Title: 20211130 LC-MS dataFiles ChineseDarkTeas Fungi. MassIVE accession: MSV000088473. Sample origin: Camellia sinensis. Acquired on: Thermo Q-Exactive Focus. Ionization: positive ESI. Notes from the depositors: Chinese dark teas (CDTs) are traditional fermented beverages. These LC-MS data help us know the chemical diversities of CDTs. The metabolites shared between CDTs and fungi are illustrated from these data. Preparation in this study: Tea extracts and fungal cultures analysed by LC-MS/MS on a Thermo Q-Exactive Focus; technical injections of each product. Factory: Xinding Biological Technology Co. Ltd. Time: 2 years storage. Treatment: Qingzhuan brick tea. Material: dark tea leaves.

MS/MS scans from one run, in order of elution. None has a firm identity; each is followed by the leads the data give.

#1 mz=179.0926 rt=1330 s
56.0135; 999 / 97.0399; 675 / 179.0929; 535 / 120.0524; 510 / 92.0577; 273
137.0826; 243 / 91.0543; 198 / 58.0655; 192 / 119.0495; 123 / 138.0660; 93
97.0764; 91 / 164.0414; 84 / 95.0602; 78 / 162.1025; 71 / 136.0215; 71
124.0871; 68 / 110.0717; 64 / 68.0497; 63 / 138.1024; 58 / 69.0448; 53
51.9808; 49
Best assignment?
The ion is C8H11N4O+. A better scan would help confirm this. Estimated probability 0.90.
Peak assignments: 179.0929 precursor; 138.0660 C6H8N3O+ (loss of C2H3N); 137.0826 C6H9N4+ (loss of C2H2O); 124.0871 C6H10N3+ (loss of C2HNO); 110.0717 C5H8N3+ (loss of C3H3NO); 97.0764 C5H9N2+ (loss of C3H2N2O); 97.0399 C4H5N2O+ (loss of C4H6N2); 95.0602 C5H7N2+ (loss of C3H4N2O); 69.0448 C3H5N2+; 68.0497 C4H6N+; 58.0655 C3H8N+; 56.0135 C2H2NO+

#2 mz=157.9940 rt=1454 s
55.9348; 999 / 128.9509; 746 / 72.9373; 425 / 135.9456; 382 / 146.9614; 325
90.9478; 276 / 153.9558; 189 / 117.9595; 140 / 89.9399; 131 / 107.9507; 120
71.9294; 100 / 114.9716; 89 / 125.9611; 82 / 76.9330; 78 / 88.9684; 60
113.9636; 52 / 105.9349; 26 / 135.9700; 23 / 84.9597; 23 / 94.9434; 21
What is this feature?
Likely inorganic or metal-containing ion. Estimated probability 0.80.

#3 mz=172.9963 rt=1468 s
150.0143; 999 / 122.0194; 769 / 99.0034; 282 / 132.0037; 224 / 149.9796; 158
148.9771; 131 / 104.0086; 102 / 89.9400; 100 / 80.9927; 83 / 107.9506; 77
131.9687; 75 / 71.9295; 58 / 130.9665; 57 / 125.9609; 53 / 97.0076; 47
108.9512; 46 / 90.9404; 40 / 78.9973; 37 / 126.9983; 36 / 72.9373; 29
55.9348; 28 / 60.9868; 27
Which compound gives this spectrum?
Likely inorganic or metal-containing ion. A better scan would help confirm this. Estimated probability 0.78.

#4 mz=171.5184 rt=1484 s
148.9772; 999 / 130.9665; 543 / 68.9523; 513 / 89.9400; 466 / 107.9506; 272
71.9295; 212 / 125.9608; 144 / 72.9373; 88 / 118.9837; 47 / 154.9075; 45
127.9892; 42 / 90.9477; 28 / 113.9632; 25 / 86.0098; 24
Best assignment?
Likely inorganic or metal-containing ion. Estimated probability 0.80.

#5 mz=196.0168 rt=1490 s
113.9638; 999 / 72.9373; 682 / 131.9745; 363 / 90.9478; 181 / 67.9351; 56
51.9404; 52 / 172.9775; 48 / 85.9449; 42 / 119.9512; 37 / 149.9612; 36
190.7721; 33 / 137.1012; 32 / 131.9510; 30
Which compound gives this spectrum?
Likely inorganic or metal-containing ion. Estimated probability 0.80.
